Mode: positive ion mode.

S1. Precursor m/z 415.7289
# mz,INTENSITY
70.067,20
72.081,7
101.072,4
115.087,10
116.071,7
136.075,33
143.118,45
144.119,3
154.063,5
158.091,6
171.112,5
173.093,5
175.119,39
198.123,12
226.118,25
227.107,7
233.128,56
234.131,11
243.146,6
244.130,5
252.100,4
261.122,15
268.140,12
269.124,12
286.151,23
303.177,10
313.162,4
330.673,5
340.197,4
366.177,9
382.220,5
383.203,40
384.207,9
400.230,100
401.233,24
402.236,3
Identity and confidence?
Low-mass fragments fit 143.118 C7H15N2O+, 136.075 C8H10NO+, 116.071 C5H10NO2+, 115.087 C5H11N2O+, 72.081 C4H10N+. Often a marker: 136.075 (tyrosine immonium); isomers are possible. Retention 174 s.

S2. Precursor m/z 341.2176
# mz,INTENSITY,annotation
70.066,19,
84.081,21,C5H10N+
86.097,10,C5H12N+
110.071,100,C5H8N3+
111.073,12,
115.089,7,
116.070,5,C5H10NO2+
120.082,19,
129.102,48,C6H13N2O+
130.086,21,C6H12NO2+
130.104,9,
136.075,6,C8H10NO+
147.113,33,C6H15N2O2+
155.092,8,C6H11N4O+
156.076,15,C6H10N3O2+
167.116,7,
169.134,18,C9H17N2O+
182.109,6,
197.129,7,C10H17N2O2+
198.124,8,C9H16N3O2+
199.120,6,
215.138,5,C10H19N2O3+
217.134,10,C13H17N2O+
221.143,5,
226.120,16,
226.151,7,
235.119,11,C13H17NO3+•
240.131,10,
244.164,26,
248.153,6,
249.135,5,
257.164,8,
258.147,20,C14H18N4O+•
266.164,9,
275.168,6,
337.190,5,
Identity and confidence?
C16H29N4O4+; most likely C16H28N4O4 as [M+H]+. No structure assigned. Confidence 0.89. Retention 176 s.
Possible structures for C16H28N4O4 [M+H]+ (probability): 0.24 prolylprolyllysine, NCCCCC(NC(=O)C1CCCN1C(=O)C1CCCN1)C(=O)O; 0.06 Pro-Lys-Pro, NCCCCC(NC(=O)C1CCCN1)C(=O)N1CCCC1C(=O)O; 0.70 other

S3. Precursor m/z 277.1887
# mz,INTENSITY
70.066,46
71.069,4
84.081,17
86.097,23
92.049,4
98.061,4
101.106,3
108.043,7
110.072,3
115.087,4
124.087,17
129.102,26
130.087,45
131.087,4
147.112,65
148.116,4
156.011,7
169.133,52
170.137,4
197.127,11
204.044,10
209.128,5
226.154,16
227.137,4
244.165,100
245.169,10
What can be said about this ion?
Low-mass fragments fit 169.133 C9H17N2O+, 147.112 C6H15N2O2+, 130.087 C6H12NO2+, 129.102 C6H13N2O+, 86.097 C5H12N+, 84.081 C5H10N+. Often a marker: 86.097 (leucine or isoleucine immonium), 84.081 (lysine or pipecolate immonium); isomers are possible. Retention 178 s.

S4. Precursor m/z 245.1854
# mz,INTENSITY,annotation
84.045,41,C4H6NO+
86.097,100,C5H12N+
87.100,7,
110.071,3,
132.101,16,C6H14NO2+
Identity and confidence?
[M+H]+ of C12H24N2O3; probably Leucylleucine, CC(C)CC(N)C(=O)NC(CC(C)C)C(=O)O or a near isomer. Confidence 0.79. Retention 179 s.
Possible structures for C12H24N2O3 [M+H]+ (probability): 0.22 Leucylleucine, CC(C)CC(N)C(=O)NC(CC(C)C)C(=O)O; 0.11 H-Leu-Ile-OH, CCC(C)C(NC(=O)C(N)CC(C)C)C(=O)O; 0.06 H-Ile-Leu-OH, CCC(C)C(N)C(=O)NC(CC(C)C)C(=O)O; 0.03 Isoleucylisoleucine, CCC(C)C(N)C(=O)NC(C(=O)O)C(C)CC; 0.58 other

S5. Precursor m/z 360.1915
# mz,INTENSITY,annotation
70.066,22,
84.081,3,
98.060,3,
110.071,9,C5H8N3+
116.070,25,C5H10NO2+
120.081,72,
121.085,4,
129.101,7,C6H13N2O+
183.150,8,C10H19N2O+
197.127,3,
213.123,100,C10H17N2O3+
214.126,13,
217.132,15,
245.128,8,C14H17N2O2+
Best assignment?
[M+H]+ of C19H25N3O4; probably Phe-Pro-Pro, NC(Cc1ccccc1)C(=O)N1CCCC1C(=O)N1CCCC1C(=O)O or a near isomer. Confidence 0.74. Retention 183 s.
Possible structures for C19H25N3O4 [M+H]+ (probability): 0.74 Phe-Pro-Pro, NC(Cc1ccccc1)C(=O)N1CCCC1C(=O)N1CCCC1C(=O)O; 0.26 other

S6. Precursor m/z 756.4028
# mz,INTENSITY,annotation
110.071,8,C5H8N3+
223.155,2,
226.118,2,
235.118,5,
244.129,6,C10H18N3O4+
251.150,4,C12H19N4O2+
263.138,13,C14H19N2O3+
264.142,2,
339.202,11,
340.204,2,
351.250,2,
357.214,5,
364.174,3,
379.244,2,
381.188,4,C16H25N6O5+
382.187,10,C20H24N5O3+
383.192,2,
400.197,18,
401.201,4,
407.239,5,
449.251,2,
466.276,26,
467.280,7,
477.248,2,
494.272,58,C22H36N7O6+
495.274,15,
496.277,3,
513.281,2,
756.403,100,precursor
Which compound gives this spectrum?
C36H54N9O9+; most likely C36H53N9O9 as [M+H]+. No structure assigned. Confidence 0.78. Retention 189 s.
Possible structures for C36H53N9O9 [M+H]+ (probability): 0.35 CCC(C)C(NC(=O)C(CCCCN)NC(=O)C(N)CC(=O)O)C(=O)NC(Cc1cnc[nH]1)C(=O)N1CCCC1C(=O)NC(Cc1ccccc1)C(=O)O; 0.03 CC(C)CC(NC(=O)C(CCCCN)NC(=O)C(N)CC(=O)O)C(=O)NC(Cc1cnc[nH]1)C(=O)N1CCCC1C(=O)NC(Cc1ccccc1)C(=O)O (in silico); 0.62 other

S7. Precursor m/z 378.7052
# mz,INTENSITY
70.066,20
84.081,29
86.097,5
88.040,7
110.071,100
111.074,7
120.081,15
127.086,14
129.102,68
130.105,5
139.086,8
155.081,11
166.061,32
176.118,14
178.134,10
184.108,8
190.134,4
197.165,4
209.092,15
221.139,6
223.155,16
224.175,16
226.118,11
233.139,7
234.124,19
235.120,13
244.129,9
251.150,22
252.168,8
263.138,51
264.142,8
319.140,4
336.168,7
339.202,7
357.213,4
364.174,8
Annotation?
Low-mass fragments fit 155.081 C7H11N2O2+, 139.086 C7H11N2O+, 129.102 C6H13N2O+, 127.086 C6H11N2O+, 110.071 C5H8N3+. Often a marker: 110.071 (histidine immonium); isomers are possible. Retention 190 s.

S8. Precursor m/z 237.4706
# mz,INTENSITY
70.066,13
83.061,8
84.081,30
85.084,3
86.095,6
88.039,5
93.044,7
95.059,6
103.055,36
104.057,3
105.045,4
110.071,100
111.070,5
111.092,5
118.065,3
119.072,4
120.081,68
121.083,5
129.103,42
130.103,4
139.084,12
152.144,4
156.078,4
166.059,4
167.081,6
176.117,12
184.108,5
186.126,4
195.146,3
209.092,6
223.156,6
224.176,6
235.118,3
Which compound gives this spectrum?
No confident match or formula. Retention 190 s.

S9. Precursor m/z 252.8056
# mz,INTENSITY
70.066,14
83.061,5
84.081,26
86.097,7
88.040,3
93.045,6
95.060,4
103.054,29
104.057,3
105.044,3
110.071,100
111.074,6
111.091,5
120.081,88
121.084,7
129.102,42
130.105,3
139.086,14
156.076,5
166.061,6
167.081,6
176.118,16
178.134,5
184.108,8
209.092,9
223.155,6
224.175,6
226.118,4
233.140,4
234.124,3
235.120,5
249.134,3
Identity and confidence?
Unknown. Retention 191 s.

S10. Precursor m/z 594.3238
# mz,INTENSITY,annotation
70.066,5,
127.086,4,C6H11N2O+
155.081,67,C7H11N2O2+
156.085,5,
183.149,44,C10H19N2O+
184.152,5,
211.145,4,
213.087,4,
224.138,4,C11H18N3O2+
230.113,64,C9H16N3O4+
231.116,7,
240.170,17,C12H22N3O2+
252.134,39,C12H18N3O3+
253.137,6,
268.164,6,C13H22N3O3+
337.223,100,
338.227,20,
365.218,51,
366.221,11,
434.275,6,
462.271,6,C23H36N5O5+
497.271,3,
577.297,5,C27H41N6O8+
594.323,59,precursor
Annotation?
[M+H]+ of C27H43N7O8; a weak lead is CCC(C)C(NC(=O)C1CCCN1C(=O)CNC(=O)C1CCCN1)C(=O)N1CCCC1C(=O)NC(CC(N)=O)C(=O)O or something close to it. Confidence 0.69. Retention 192 s.
Possible structures for C27H43N7O8 [M+H]+ (probability): 0.69 CCC(C)C(NC(=O)C1CCCN1C(=O)CNC(=O)C1CCCN1)C(=O)N1CCCC1C(=O)NC(CC(N)=O)C(=O)O; 0.04 CC(C)CC(NC(=O)C1CCCN1C(=O)CNC(=O)C1CCCN1)C(=O)N1CCCC1C(=O)NC(CC(N)=O)C(=O)O (in silico); 0.27 other

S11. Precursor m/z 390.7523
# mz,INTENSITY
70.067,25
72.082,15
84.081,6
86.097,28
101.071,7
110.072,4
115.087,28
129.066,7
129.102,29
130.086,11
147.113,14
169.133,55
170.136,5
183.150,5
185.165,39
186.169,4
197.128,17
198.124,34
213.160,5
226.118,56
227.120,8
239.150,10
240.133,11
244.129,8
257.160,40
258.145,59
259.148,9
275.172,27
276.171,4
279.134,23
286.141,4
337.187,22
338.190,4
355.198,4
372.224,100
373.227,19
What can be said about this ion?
Low-mass fragments fit 169.133 C9H17N2O+, 147.113 C6H15N2O2+, 130.086 C6H12NO2+, 129.102 C6H13N2O+, 129.066 C5H9N2O2+, 115.087 C5H11N2O+, 101.071 C4H9N2O+, 84.081 C5H10N+. Retention 193 s.

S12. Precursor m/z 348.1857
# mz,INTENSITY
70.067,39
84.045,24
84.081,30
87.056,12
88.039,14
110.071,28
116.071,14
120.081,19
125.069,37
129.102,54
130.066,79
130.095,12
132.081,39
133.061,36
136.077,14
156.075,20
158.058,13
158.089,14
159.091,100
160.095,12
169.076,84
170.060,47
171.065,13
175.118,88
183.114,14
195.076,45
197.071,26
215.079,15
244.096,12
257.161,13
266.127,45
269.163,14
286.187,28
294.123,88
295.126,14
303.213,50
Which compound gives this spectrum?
Low-mass fragments fit 159.091 C10H11N2+, 132.081 C9H10N+, 129.102 C6H13N2O+, 116.071 C5H10NO2+, 110.071 C5H8N3+, 88.039 C3H6NO2+, 87.056 C3H7N2O+, 84.081 C5H10N+. Often a marker: 159.091 (tryptophan immonium), 110.071 (histidine immonium), 84.081 (lysine or pipecolate immonium); isomers are possible. Retention 194 s.

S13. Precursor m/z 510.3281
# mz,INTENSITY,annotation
70.066,3,
116.071,8,C5H10NO2+
171.149,22,C9H19N2O+
197.128,5,C10H17N2O2+
199.144,26,C10H19N2O2+
200.147,3,
213.123,100,C10H17N2O3+
214.126,13,
312.191,4,
Which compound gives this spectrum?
[M+H]+ of C25H43N5O6; probably CC(C)C(N)C(=O)NC(C(=O)NC(C(=O)N1CCCC1C(=O)N1CCCC1C(=O)O)C(C)C)C(C)C or a near isomer. Confidence 0.78. Retention 194 s.
Possible structures for C25H43N5O6 [M+H]+ (probability): 0.78 CC(C)C(N)C(=O)NC(C(=O)NC(C(=O)N1CCCC1C(=O)N1CCCC1C(=O)O)C(C)C)C(C)C; 0.22 other

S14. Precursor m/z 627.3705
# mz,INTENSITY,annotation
70.066,6,
86.097,5,C5H12N+
169.133,32,C9H17N2O+
171.113,8,C8H15N2O2+
183.150,26,C10H19N2O+
197.128,65,C10H17N2O2+
198.132,9,
199.107,15,C9H15N2O3+
211.144,37,C11H19N2O2+
212.145,6,
213.123,7,C10H17N2O3+
215.137,12,
217.118,95,
218.119,14,
229.154,9,C11H21N2O3+
230.113,7,C9H16N3O4+
268.166,9,C13H22N3O3+
292.205,12,C21H26N+
294.181,23,C15H24N3O3+
298.177,6,C14H24N3O4+
300.155,9,C13H22N3O5+
310.212,30,C16H28N3O3+
312.192,90,C15H26N3O4+
313.195,11,
318.166,58,C13H24N3O6+
319.167,7,
367.233,8,
383.264,13,
393.251,18,
411.259,100,
412.267,25,
510.295,6,
528.305,22,
529.310,7,
624.034,23,
627.371,90,precursor
Identity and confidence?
[M+H]+ of C29H50N6O9; a weak lead is CCC(C)C(NC(=O)C1CCCN1C(=O)C(N)C(C)C)C(=O)NC(C(=O)N1CCCC1C(=O)NC(C(=O)O)C(C)O)C(C)O or something close to it. Likely class: Polypeptides. Confidence 0.52. Retention 196 s.
Possible structures for C29H50N6O9 [M+H]+ (probability): 0.38 CCC(C)C(NC(=O)C1CCCN1C(=O)C(N)C(C)C)C(=O)NC(C(=O)N1CCCC1C(=O)NC(C(=O)O)C(C)O)C(C)O; 0.04 CC(C)CC(NC(=O)C1CCCN1C(=O)C(N)C(C)C)C(=O)NC(C(=O)N1CCCC1C(=O)NC(C(=O)O)C(C)O)C(C)O (in silico); 0.58 other

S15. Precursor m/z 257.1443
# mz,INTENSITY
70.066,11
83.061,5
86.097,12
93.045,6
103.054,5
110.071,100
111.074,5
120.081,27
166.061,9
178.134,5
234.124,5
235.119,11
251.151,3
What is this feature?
Low-mass fragments fit 110.071 C5H8N3+, 93.045 C5H5N2+. Often a marker: 110.071 (histidine immonium); isomers are possible. Retention 196 s.

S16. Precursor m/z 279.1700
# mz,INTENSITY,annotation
69.072,4,
70.066,15,
84.082,3,
86.097,100,C5H12N+
87.100,5,
103.056,3,
110.072,8,
115.087,11,C5H11N2O+
116.071,12,C5H10NO2+
120.081,59,
121.083,6,
129.103,5,C6H13N2O+
133.097,7,C5H13N2O2+
166.086,12,C9H12NO2+
183.150,16,C10H19N2O+
212.139,12,
230.149,16,
Annotation?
[M+H]+ of C15H22N2O3; a weak lead is 2-[[(2S)-2-amino-3-phenylpropanoyl]amino]hexanoic acid, CCCCC(NC(=O)C(N)Cc1ccccc1)C(=O)O or something close to it. Likely class: Carboxylic acids and derivatives. A better scan would help confirm this. Confidence 0.52. Retention 196 s.

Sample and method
Source given for the study: food metagenome
Mass spectrometer: maXis
Material: Cheese_cow_semi_hard_or_soft
Setting: solid material, frozen
Method: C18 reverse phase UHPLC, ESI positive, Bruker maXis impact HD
Extract: ethanol-water (19:1)
Project: GFOP - Food - Beverage - Data set 1
